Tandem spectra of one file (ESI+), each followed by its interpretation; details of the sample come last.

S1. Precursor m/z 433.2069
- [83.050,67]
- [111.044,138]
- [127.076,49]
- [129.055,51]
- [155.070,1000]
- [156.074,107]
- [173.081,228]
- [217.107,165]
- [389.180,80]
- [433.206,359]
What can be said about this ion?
[M+H]+ of C20H32O10; best candidate, uncertain: 1,4,7,14,17,20-hexaoxacyclohexacosane-8,13,21,26-tetrone, O=C1CCCCC(=O)OCCOCCOC(=O)CCCCC(=O)OCCOCCO1. Likely class: Carboxylic acids and derivatives. Eluted at 4.8 min.
Chance of each structure for C20H32O10 [M+H]+: 1,4,7,14,17,20-hexaoxacyclohexacosane-8,13,21,26-tetrone, O=C1CCCCC(=O)OCCOCCOC(=O)CCCCC(=O)OCCOCCO1 0.67; something else 0.33
Peaks: 83.050: C5H7O+; 111.044: C6H7O2+; 127.076: C7H11O2+; 129.055: C6H9O3+; 155.070: C8H11O3+; 173.081: C8H13O4+; 217.107: C10H17O5+; 389.180: C18H29O9+ (C2H4O lost); 433.206: C20H33O10+ precursor

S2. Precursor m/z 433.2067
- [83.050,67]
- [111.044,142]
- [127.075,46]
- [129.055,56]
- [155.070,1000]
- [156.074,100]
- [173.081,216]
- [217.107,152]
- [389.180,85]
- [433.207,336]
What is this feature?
[M+H]+ of C20H32O10; best candidate, uncertain: 1,4,7,14,17,20-hexaoxacyclohexacosane-8,13,21,26-tetrone, O=C1CCCCC(=O)OCCOCCOC(=O)CCCCC(=O)OCCOCCO1. Eluted at 4.9 min.
Chance of each structure for C20H32O10 [M+H]+: 1,4,7,14,17,20-hexaoxacyclohexacosane-8,13,21,26-tetrone, O=C1CCCCC(=O)OCCOCCOC(=O)CCCCC(=O)OCCOCCO1 0.67; something else 0.33
Peaks: 83.050: C5H7O+; 111.044: C6H7O2+; 127.075: C7H11O2+; 129.055: C6H9O3+; 155.070: C8H11O3+; 173.081: C8H13O4+; 217.107: C10H17O5+; 389.180: C18H29O9+ (C2H4O lost); 433.207: C20H33O10+ precursor

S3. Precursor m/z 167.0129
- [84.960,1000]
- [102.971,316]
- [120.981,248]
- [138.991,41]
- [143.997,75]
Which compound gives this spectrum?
Likely inorganic or metal-containing ion. Eluted at 4.6 min.

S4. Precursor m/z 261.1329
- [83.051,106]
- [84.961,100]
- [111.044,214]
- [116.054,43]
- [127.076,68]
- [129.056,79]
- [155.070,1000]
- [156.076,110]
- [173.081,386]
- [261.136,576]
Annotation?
Probably not a sample metabolite as such: magnesium adduct ion, MgC12H19N3O2+. Eluted at 4.9 min.

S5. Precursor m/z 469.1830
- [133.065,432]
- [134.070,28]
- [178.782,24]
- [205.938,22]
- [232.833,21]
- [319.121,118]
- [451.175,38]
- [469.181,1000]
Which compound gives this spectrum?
Tentative composition C24H30NaO8+. A better scan would help confirm this. Eluted at 4.6 min.
Chance of each structure for C24H30O8 [M+Na]+: CC=Cc1cc(OC)c(OC(C)C(OC(C)=O)c2cc(OC)c(O)c(OC)c2)c(OC)c1 0.10; something else 0.90
Peaks: 133.065: C9H9O+; 319.121: C17H19O6+ (C7H11NaO2 lost); 451.175: C24H28NaO7+ (H2O lost); 469.181: C24H30NaO8+ precursor

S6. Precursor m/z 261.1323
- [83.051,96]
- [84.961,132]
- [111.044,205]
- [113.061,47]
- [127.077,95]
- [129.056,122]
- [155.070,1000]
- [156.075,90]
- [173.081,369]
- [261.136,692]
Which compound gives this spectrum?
Probably not a sample metabolite as such: magnesium adduct ion, MgC12H19N3O2+. Eluted at 4.8 min.

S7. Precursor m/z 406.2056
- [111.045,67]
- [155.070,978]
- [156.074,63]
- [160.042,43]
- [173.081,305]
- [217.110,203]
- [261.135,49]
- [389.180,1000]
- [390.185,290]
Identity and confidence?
Tentatively 1,4,7,14,17-pentaoxacyclotricosane-8,13,18,23-tetrone, O=C1CCCCC(=O)OCCOC(=O)CCCCC(=O)OCCOCCO1 or a related isomer (C18H28O9, [M+NH4]+). Likely class: Carboxylic acids and derivatives. Eluted at 4.9 min.
Chance of each structure for C18H28O9 [M+NH4]+: 1,4,7,14,17-pentaoxacyclotricosane-8,13,18,23-tetrone, O=C1CCCCC(=O)OCCOC(=O)CCCCC(=O)OCCOCCO1 0.38; something else 0.62
Peaks: 111.045: C6H7O2+; 155.070: C8H11O3+; 173.081: C8H13O4+; 217.110: C10H17O5+ (C8H15NO4 lost); 261.135: C12H21O6+ (C6H11NO3 lost); 389.180: C18H29O9+ (NH3 lost)

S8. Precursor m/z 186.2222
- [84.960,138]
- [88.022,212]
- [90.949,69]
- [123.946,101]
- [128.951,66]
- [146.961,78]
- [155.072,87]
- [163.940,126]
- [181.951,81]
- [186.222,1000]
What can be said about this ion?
Tentative composition C12H28N+. May be an in-source fragment. Eluted at 4.8 min.

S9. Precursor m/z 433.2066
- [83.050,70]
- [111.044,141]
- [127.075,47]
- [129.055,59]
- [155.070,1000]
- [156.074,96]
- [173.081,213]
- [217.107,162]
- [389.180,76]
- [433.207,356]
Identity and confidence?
[M+H]+ of C20H32O10; best candidate, uncertain: 1,4,7,14,17,20-hexaoxacyclohexacosane-8,13,21,26-tetrone, O=C1CCCCC(=O)OCCOCCOC(=O)CCCCC(=O)OCCOCCO1. Likely class: Carboxylic acids and derivatives. Eluted at 4.7 min.
Chance of each structure for C20H32O10 [M+H]+: 1,4,7,14,17,20-hexaoxacyclohexacosane-8,13,21,26-tetrone, O=C1CCCCC(=O)OCCOCCOC(=O)CCCCC(=O)OCCOCCO1 0.67; something else 0.33
Peaks: 83.050: C5H7O+; 111.044: C6H7O2+; 127.075: C7H11O2+; 129.055: C6H9O3+; 155.070: C8H11O3+; 173.081: C8H13O4+; 217.107: C10H17O5+; 389.180: C18H29O9+ (C2H4O lost); 433.207: C20H33O10+ precursor

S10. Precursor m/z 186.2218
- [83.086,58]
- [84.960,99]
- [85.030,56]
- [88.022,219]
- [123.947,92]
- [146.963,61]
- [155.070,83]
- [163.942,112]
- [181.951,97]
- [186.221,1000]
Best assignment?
Tentative composition C12H28N+. May be an in-source fragment. Eluted at 4.7 min.

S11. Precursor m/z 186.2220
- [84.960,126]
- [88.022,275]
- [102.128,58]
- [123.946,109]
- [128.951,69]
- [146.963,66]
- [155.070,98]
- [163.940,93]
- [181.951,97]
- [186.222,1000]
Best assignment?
Tentative composition C12H28N+. May be an in-source fragment. Eluted at 4.9 min.

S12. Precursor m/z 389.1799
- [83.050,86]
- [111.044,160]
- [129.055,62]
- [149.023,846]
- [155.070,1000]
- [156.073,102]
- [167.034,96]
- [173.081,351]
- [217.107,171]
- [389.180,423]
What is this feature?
[M+H]+ of C18H28O9; best candidate, uncertain: 1,4,7,14,17-pentaoxacyclotricosane-8,13,18,23-tetrone, O=C1CCCCC(=O)OCCOC(=O)CCCCC(=O)OCCOCCO1. Eluted at 4.8 min.
Chance of each structure for C18H28O9 [M+H]+: 1,4,7,14,17-pentaoxacyclotricosane-8,13,18,23-tetrone, O=C1CCCCC(=O)OCCOC(=O)CCCCC(=O)OCCOCCO1 0.65; something else 0.35
Peaks: 83.050: C5H7O+; 111.044: C6H7O2+; 129.055: C6H9O3+; 149.023: C8H5O3+; 155.070: C8H11O3+; 167.034: C8H7O4+; 173.081: C8H13O4+; 217.107: C10H17O5+ (C8H12O4 lost); 389.180: C18H29O9+ precursor

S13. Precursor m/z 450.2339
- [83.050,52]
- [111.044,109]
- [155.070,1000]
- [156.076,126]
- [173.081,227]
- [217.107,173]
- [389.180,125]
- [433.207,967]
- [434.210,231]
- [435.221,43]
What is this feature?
Likely 1,4,7,14,17,20-hexaoxacyclohexacosane-8,13,21,26-tetrone, O=C1CCCCC(=O)OCCOCCOC(=O)CCCCC(=O)OCCOCCO1 (C20H32O10, [M+NH4]+). Likely class: Carboxylic acids and derivatives. Eluted at 4.8 min.
Chance of each structure for C20H32O10 [M+NH4]+: 1,4,7,14,17,20-hexaoxacyclohexacosane-8,13,21,26-tetrone, O=C1CCCCC(=O)OCCOCCOC(=O)CCCCC(=O)OCCOCCO1 0.74; something else 0.26
Peaks: 83.050: C5H7O+; 111.044: C6H7O2+; 155.070: C8H11O3+; 173.081: C8H13O4+; 217.107: C10H17O5+; 389.180: C18H29O9+ (C2H7NO lost); 433.207: C20H33O10+ (NH3 lost)

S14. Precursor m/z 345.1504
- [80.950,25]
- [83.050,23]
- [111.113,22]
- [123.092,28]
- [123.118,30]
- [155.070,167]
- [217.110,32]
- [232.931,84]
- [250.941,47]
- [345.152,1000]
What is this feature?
[M+Na]+ of C14H26O8; best candidate, uncertain: bis[2-(2-hydroxyethoxy)ethyl] hexanedioate, O=C(CCCCC(=O)OCCOCCO)OCCOCCO. Likely class: Fatty Acyls. This ion alone may not settle the call. Eluted at 4.7 min.
Peaks: 83.050: C5H7O+; 123.118: C9H15+; 217.110: C10H17O5+ (C4H9NaO3 lost); 345.152: C14H26NaO8+ precursor

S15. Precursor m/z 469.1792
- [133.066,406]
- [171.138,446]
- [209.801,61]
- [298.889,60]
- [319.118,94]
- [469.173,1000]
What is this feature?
Tentative formulas, best first: C26H30O6P+ (score 0.16, explains 77%). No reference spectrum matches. Eluted at 5.0 min.

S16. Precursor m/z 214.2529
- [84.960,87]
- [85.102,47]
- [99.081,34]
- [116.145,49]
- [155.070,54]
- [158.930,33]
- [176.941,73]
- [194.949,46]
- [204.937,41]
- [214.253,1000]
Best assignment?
Tentative composition C14H32N+. This spectrum alone may not be enough to confirm it. Eluted at 4.7 min.

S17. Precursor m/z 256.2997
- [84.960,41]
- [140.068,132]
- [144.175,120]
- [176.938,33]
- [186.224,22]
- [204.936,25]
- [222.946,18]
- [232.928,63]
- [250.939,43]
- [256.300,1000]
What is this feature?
The ion is C17H38N+. A better scan would help confirm this. Eluted at 5.0 min.

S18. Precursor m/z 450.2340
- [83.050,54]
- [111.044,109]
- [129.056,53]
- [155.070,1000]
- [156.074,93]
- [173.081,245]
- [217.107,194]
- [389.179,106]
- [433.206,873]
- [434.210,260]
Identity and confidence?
Likely 1,4,7,14,17,20-hexaoxacyclohexacosane-8,13,21,26-tetrone, O=C1CCCCC(=O)OCCOCCOC(=O)CCCCC(=O)OCCOCCO1 (C20H32O10, [M+NH4]+). Eluted at 4.8 min.
Chance of each structure for C20H32O10 [M+NH4]+: 1,4,7,14,17,20-hexaoxacyclohexacosane-8,13,21,26-tetrone, O=C1CCCCC(=O)OCCOCCOC(=O)CCCCC(=O)OCCOCCO1 0.74; something else 0.26
Peaks: 83.050: C5H7O+; 111.044: C6H7O2+; 129.056: C6H9O3+; 155.070: C8H11O3+; 173.081: C8H13O4+; 217.107: C10H17O5+; 389.179: C18H29O9+ (C2H7NO lost); 433.206: C20H33O10+ (NH3 lost)

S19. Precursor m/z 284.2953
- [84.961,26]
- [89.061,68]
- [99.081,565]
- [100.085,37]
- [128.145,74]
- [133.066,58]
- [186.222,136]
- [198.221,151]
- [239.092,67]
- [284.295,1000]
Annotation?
Ion C18H38NO+, likely [M+H]+ of C18H37NO; structure open. Eluted at 4.9 min.
Peaks: 99.081: C6H11O+ (C12H27N lost); 128.145: C8H18N+ (C10H20O lost); 186.222: C12H28N+ (C6H10O lost); 198.221: C13H28N+ (C5H10O lost); 284.295: C18H38NO+ precursor

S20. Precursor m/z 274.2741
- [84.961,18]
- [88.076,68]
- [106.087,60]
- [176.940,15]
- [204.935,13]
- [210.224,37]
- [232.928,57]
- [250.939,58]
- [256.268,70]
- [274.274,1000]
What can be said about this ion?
The ion is C16H36NO2+. A better scan would help confirm this. Eluted at 4.9 min.

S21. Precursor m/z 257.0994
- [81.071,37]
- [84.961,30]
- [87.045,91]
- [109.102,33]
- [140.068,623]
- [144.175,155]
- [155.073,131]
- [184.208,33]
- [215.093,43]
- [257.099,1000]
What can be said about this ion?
The ion is C10H18NaO6+. This ion alone may not settle the call. Eluted at 4.7 min.

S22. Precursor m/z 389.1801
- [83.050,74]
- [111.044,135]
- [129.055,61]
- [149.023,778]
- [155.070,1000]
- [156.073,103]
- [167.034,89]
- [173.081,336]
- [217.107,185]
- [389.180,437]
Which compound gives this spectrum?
[M+H]+ of C18H28O9; best candidate, uncertain: 1,4,7,14,17-pentaoxacyclotricosane-8,13,18,23-tetrone, O=C1CCCCC(=O)OCCOC(=O)CCCCC(=O)OCCOCCO1. Eluted at 4.9 min.
Chance of each structure for C18H28O9 [M+H]+: 1,4,7,14,17-pentaoxacyclotricosane-8,13,18,23-tetrone, O=C1CCCCC(=O)OCCOC(=O)CCCCC(=O)OCCOCCO1 0.65; something else 0.35
Peaks: 83.050: C5H7O+; 111.044: C6H7O2+; 129.055: C6H9O3+; 149.023: C8H5O3+; 155.070: C8H11O3+; 167.034: C8H7O4+; 173.081: C8H13O4+; 217.107: C10H17O5+ (C8H12O4 lost); 389.180: C18H29O9+ precursor

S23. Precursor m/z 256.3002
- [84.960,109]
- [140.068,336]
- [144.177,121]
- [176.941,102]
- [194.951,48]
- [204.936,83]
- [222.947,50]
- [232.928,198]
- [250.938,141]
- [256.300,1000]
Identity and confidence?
The ion is C17H38N+. A better scan would help confirm this. Eluted at 4.8 min.

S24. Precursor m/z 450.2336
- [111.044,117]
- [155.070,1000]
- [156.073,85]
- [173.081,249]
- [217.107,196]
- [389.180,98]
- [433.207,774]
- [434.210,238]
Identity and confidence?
Likely 1,4,7,14,17,20-hexaoxacyclohexacosane-8,13,21,26-tetrone, O=C1CCCCC(=O)OCCOCCOC(=O)CCCCC(=O)OCCOCCO1 (C20H32O10, [M+NH4]+). Likely class: Carboxylic acids and derivatives. Eluted at 4.7 min.
Chance of each structure for C20H32O10 [M+NH4]+: 1,4,7,14,17,20-hexaoxacyclohexacosane-8,13,21,26-tetrone, O=C1CCCCC(=O)OCCOCCOC(=O)CCCCC(=O)OCCOCCO1 0.74; something else 0.26
Peaks: 111.044: C6H7O2+; 155.070: C8H11O3+; 173.081: C8H13O4+; 217.107: C10H17O5+; 389.180: C18H29O9+ (C2H7NO lost); 433.207: C20H33O10+ (NH3 lost)

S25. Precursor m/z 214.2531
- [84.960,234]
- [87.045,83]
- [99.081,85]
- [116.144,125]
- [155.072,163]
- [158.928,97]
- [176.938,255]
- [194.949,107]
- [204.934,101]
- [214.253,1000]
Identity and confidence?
Tentative composition C14H32N+. This spectrum alone may not be enough to confirm it. Eluted at 4.8 min.

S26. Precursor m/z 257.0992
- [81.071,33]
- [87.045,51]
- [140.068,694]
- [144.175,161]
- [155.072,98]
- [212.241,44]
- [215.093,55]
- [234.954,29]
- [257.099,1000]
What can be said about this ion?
The ion is C10H18NaO6+. This ion alone may not settle the call. Eluted at 4.6 min.

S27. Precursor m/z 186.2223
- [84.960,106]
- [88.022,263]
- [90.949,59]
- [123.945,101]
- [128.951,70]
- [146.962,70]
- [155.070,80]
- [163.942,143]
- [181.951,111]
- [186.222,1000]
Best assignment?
Tentative composition C12H28N+. May be an in-source fragment. Eluted at 4.6 min.

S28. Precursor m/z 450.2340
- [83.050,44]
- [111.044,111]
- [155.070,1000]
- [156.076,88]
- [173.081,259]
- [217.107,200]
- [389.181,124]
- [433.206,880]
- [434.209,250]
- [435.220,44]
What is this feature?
Likely 1,4,7,14,17,20-hexaoxacyclohexacosane-8,13,21,26-tetrone, O=C1CCCCC(=O)OCCOCCOC(=O)CCCCC(=O)OCCOCCO1 (C20H32O10, [M+NH4]+). Likely class: Carboxylic acids and derivatives. Eluted at 4.9 min.
Chance of each structure for C20H32O10 [M+NH4]+: 1,4,7,14,17,20-hexaoxacyclohexacosane-8,13,21,26-tetrone, O=C1CCCCC(=O)OCCOCCOC(=O)CCCCC(=O)OCCOCCO1 0.74; something else 0.26
Peaks: 83.050: C5H7O+; 111.044: C6H7O2+; 155.070: C8H11O3+; 173.081: C8H13O4+; 217.107: C10H17O5+; 389.181: C18H29O9+ (C2H7NO lost); 433.206: C20H33O10+ (NH3 lost)

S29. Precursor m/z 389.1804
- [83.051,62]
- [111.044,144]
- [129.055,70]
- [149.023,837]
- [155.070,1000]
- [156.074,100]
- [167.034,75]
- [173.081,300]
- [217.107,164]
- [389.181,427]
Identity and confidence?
[M+H]+ of C18H28O9; best candidate, uncertain: 1,4,7,14,17-pentaoxacyclotricosane-8,13,18,23-tetrone, O=C1CCCCC(=O)OCCOC(=O)CCCCC(=O)OCCOCCO1. Eluted at 4.8 min.
Chance of each structure for C18H28O9 [M+H]+: 1,4,7,14,17-pentaoxacyclotricosane-8,13,18,23-tetrone, O=C1CCCCC(=O)OCCOC(=O)CCCCC(=O)OCCOCCO1 0.65; something else 0.35
Peaks: 83.051: C5H7O+; 111.044: C6H7O2+; 129.055: C6H9O3+; 149.023: C8H5O3+; 155.070: C8H11O3+; 167.034: C8H7O4+; 173.081: C8H13O4+; 217.107: C10H17O5+ (C8H12O4 lost); 389.181: C18H29O9+ precursor

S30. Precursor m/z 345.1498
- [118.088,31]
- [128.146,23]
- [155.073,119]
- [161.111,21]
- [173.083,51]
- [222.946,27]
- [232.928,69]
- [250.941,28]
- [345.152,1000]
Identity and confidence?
The ion is C14H26NaO8+. This ion alone may not settle the call. Eluted at 4.6 min.

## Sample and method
Sample origin: Homo sapiens
Acquired on: Q Exactive
Preparation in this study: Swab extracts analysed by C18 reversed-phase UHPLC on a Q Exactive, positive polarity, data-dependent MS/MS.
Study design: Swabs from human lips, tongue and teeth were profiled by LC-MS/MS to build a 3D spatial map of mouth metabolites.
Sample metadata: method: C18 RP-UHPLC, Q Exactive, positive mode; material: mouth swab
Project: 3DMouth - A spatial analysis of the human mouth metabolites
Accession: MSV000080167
